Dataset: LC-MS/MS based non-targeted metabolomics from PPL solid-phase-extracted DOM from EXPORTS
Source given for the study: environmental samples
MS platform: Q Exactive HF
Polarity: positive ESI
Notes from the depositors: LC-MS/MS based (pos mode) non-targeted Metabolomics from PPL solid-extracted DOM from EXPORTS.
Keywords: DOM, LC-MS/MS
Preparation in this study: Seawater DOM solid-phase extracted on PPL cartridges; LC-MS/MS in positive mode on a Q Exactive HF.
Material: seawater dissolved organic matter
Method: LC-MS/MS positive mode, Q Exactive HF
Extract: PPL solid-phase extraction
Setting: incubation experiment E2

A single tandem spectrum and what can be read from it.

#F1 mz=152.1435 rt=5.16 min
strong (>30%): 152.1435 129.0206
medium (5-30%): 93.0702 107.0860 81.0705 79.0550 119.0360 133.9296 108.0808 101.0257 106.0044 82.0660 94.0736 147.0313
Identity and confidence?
The ion is C10H18N+.
